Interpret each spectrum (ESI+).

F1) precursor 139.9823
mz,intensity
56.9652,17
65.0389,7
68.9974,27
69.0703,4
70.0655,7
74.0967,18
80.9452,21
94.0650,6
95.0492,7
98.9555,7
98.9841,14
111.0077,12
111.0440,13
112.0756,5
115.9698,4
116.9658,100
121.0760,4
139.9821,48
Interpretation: Likely inorganic or metal-containing ion. A better scan would help confirm this. Confidence 0.78. Elutes at 0.6 min.

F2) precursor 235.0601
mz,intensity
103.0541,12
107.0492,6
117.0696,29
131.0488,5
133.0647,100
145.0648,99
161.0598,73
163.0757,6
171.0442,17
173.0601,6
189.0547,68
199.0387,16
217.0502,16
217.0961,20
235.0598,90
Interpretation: Likely formula C12H10O5 ([M+H]+, ion C12H11O5+). Confidence 0.85. Elutes at 0.6 min.
Fragment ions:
- m/z 235.0598 precursor
- m/z 217.0502 C12H9O4+
- m/z 199.0387 C12H7O3+
- m/z 189.0547 C11H9O3+
- m/z 173.0601 C11H9O2+
- m/z 171.0442 C11H7O2+
- m/z 163.0757 C10H11O2+
- m/z 161.0598 C10H9O2+
- m/z 145.0648 C10H9O+
- m/z 133.0647 C9H9O+
- m/z 131.0488 C9H7O+
- m/z 117.0696 C9H9+
- m/z 107.0492 C7H7O+
- m/z 103.0541 C8H7+

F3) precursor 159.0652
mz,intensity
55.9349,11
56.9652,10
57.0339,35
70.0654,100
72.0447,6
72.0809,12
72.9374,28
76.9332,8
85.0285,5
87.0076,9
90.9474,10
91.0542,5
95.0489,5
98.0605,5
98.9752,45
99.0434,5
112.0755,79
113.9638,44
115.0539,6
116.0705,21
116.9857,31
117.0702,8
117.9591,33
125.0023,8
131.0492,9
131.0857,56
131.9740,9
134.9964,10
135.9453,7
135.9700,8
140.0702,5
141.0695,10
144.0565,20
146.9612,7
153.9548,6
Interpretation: By mass alone: 95.0489 C6H7O+, 91.0542 C7H7+, 87.0076 C3H3O3+, 85.0285 C4H5O2+, 57.0339 C3H5O+. No confident formula. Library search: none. Elutes at 0.7 min.

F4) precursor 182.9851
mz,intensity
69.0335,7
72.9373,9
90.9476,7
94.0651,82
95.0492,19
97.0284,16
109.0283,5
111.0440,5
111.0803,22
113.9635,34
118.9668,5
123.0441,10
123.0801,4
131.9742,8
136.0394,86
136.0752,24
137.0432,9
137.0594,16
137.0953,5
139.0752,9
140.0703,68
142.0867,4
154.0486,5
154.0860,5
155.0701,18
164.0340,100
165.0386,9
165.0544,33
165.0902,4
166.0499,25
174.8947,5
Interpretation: Likely inorganic or metal-containing ion. A better scan would help confirm this. Confidence 0.78. Elutes at 0.7 min.

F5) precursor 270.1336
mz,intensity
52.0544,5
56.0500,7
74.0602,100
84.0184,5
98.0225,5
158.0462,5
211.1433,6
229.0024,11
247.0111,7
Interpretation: Likely formula C13H19NO5 ([M+H]+, ion C13H20NO5+). A better scan would help confirm this. Confidence 0.80. Elutes at 0.7 min.
Fragment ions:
- m/z 74.0602 C3H8NO+
- m/z 56.0500 C3H6N+

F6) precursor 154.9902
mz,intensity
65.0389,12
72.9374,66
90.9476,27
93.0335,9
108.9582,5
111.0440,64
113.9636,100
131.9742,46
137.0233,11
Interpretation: Likely inorganic or metal-containing ion. Confidence 0.80. Elutes at 0.7 min.

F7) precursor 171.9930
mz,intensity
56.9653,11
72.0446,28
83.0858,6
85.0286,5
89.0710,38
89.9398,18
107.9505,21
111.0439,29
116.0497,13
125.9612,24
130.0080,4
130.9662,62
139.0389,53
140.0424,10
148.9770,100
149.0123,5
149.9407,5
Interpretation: Likely inorganic or metal-containing ion. Confidence 0.80. Elutes at 0.7 min.

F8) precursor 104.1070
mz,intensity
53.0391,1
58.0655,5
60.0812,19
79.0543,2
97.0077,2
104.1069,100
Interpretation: [M]+ of C5H14NO, probably Choline, C[N+](C)(C)CCO. Confidence 0.80. Elutes at 0.7 min.
Fragment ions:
- m/z 104.1069 precursor
- m/z 60.0812 C3H10N+ protonated trimethylamine
- m/z 58.0655 C3H8N+ dimethyliminium
- m/z 53.0391 C4H5+
Possible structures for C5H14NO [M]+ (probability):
- 80% Choline, C[N+](C)(C)CCO
- 20% none of these

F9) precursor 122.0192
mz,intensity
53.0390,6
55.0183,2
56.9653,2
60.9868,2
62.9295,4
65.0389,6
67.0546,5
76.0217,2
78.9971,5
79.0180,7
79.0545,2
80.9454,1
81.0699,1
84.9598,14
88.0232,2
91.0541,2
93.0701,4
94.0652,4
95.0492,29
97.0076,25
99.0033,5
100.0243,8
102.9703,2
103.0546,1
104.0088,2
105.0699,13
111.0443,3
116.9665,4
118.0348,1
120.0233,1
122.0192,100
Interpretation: No confident formula. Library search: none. Elutes at 0.7 min.

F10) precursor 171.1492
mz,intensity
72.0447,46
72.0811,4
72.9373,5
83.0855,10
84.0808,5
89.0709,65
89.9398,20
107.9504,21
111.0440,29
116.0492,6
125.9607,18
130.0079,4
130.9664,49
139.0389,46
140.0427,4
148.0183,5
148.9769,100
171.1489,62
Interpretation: Composition C9H19N2O+; not identified further. Much of the strong signal is not assigned to this ion. Elutes at 0.7 min.

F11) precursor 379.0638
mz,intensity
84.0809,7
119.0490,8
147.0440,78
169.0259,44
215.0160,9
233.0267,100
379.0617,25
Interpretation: [M+Na]+ of C15H16O10; best candidate, uncertain: Coumaroyl + C6H9O8, O=C(C=Cc1ccc(O)cc1)OC(C(=O)O)C(O)C(O)C(O)C(=O)O. Confidence 0.67. Elutes at 0.8 min.
Fragment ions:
- m/z 379.0617 precursor
- m/z 233.0267 C6H10NaO8+
- m/z 215.0160 C6H8NaO7+
- m/z 169.0259 C9H6NaO2+
- m/z 147.0440 C9H7O2+
- m/z 119.0490 C8H7O+
Possible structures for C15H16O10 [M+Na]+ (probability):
- 67% Coumaroyl + C6H9O8, O=C(C=Cc1ccc(O)cc1)OC(C(=O)O)C(O)C(O)C(O)C(=O)O
- 33% none of these

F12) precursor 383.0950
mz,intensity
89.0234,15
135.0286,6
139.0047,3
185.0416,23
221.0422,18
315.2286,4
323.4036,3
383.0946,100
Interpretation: Tentative composition C15H20NaO10+. Confidence 0.81. Elutes at 0.8 min.
Fragment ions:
- m/z 383.0946 precursor
- m/z 221.0422 C9H10NaO5+
- m/z 185.0416 C6H10NaO5+
- m/z 135.0286 C4H7O5+
- m/z 89.0234 C3H5O3+
Possible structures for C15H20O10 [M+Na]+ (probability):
- 10% Benzoic acid + 1O, 2MeO, O-Hex, COc1cc(C(=O)OC2OC(CO)C(O)C(O)C2O)cc(OC)c1O
- 6% Glucosyringic acid, COc1cc(C(=O)O)cc(OC)c1OC1OC(CO)C(O)C(O)C1O
- 5% COc1cc(C(=O)OC2OC(CO)C(O)C(O)C2O)cc(O)c1OC
- 4% COc1cc(C(=O)O)cc(CO)c1OC1OC(CO)C(O)C(O)C1O
- 75% none of these

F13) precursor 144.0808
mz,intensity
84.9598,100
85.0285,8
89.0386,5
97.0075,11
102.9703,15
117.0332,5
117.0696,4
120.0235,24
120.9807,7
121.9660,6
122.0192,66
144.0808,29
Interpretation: Tentative composition C10H10N+. This spectrum alone may not be enough to confirm it. Much of the strong signal is not assigned to this ion. Elutes at 0.9 min.

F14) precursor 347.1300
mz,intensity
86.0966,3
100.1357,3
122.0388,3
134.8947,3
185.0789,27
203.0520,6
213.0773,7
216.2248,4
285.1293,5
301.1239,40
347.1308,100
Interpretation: Tentative composition C13H24NaO9+. A better scan would help confirm this. Elutes at 0.9 min.

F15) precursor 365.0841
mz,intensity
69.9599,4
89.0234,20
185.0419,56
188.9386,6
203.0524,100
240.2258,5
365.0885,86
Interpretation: Tentative formulas, best first: C15H18NaO9+, score 0.71; C21H17O4S+, score 0.19. If right, neutral C15H18O9, [M+Na]+. Under C15H18NaO9+: assigned ions: 203.0524 C6H12NaO6+, 185.0419 C6H10NaO5+, 89.0234 C3H5O3+. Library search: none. Elutes at 1.0 min.

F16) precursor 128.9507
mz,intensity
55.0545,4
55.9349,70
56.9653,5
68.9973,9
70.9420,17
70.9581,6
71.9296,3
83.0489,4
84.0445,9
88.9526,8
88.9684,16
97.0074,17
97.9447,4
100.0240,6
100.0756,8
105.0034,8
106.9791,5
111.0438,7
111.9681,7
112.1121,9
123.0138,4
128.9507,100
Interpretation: Likely iron adduct ion: FeC2H3NO2+. Confidence 0.97. Elutes at 1.0 min.

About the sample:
Source given for the study: C57BL/6N
Instrument: Q Exactive
Extract: methanol-water (1:1)
Method: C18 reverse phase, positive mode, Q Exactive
Latitude and longitude as deposited: 42.06 N, 87.67 W
Material: rodent bedding
Time: pre sleep deprivation
Study: ONR Primary - Stool
